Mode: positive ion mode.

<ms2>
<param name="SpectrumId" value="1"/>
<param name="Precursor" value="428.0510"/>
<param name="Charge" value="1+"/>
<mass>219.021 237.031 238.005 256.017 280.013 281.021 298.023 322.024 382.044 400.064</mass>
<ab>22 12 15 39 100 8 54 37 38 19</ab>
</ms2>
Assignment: Reads as metal adduct ion. It comes off at 0.8 min.

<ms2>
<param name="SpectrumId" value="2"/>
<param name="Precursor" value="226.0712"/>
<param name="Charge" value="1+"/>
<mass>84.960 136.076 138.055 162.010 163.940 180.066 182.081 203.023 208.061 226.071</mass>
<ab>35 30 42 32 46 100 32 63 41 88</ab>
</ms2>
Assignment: Neutral losses: H2O to 208.061, CO2 to 182.081, CH2O2 to 180.066. C10H12NO5+; most likely C10H11NO5 as [M+H]+. No structure assigned. Some main peaks are unassigned, so the spectrum may be mixed. It comes off at 0.8 min.

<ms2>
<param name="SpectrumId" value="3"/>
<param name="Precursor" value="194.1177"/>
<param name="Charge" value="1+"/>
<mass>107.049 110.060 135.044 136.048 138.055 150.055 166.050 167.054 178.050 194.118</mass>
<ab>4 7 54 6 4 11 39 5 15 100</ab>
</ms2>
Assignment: Neutral losses: C3H9N to 135.044. C11H16NO2+; most likely C11H15NO2 as [M+H]+. No structure assigned. It comes off at 0.8 min.

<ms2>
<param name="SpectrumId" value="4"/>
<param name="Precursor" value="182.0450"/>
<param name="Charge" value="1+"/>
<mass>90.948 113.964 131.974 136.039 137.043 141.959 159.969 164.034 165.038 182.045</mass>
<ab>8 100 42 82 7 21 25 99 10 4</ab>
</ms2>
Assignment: Neutral losses: H2O to 164.034, CH2O2 to 136.039. Composition C8H8NO4+; not identified further. Some main peaks are unassigned, so the spectrum may be mixed. It comes off at 0.8 min.

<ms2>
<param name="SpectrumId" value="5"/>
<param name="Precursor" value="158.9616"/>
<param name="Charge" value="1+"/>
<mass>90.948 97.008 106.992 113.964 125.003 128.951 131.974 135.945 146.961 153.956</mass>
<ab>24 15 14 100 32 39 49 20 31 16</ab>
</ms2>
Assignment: Reads as inorganic or metal-containing ion. It comes off at 0.9 min.

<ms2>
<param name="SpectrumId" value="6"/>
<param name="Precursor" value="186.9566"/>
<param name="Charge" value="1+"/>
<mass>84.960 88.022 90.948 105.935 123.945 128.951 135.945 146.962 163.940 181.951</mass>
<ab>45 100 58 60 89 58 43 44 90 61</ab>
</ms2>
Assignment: Reads as inorganic or metal-containing ion. It comes off at 0.9 min.

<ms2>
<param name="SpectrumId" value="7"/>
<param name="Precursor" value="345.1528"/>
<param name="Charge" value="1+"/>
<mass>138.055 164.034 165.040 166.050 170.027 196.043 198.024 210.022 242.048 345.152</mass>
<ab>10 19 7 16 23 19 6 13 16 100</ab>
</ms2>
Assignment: Fragments with one fitting formula: 138.055 C7H8NO2+. It comes off at 0.9 min.

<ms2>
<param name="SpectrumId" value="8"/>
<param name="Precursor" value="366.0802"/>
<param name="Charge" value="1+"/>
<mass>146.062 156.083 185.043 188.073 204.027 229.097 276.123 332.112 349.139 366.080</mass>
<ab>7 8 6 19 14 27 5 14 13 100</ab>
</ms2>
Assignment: Probably not a sample metabolite as such: calcium adduct ion, CaC14H20N3O4S+. It comes off at 0.9 min.

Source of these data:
Organism or sample type: Zea mays
Acquired on: Q-Exactive
Preparation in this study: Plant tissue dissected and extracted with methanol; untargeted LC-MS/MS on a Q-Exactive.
Study design: Corn tissue was incubated with Bacillus subtilis and compared with untreated control corn. Plant tissues were dissected and extracted with methanol for untargeted LC-MS/MS profiling, with samples arranged in multi-well plates.
Sample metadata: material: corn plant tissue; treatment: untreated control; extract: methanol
Study: Corn-Bacillus Interaction V
Accession: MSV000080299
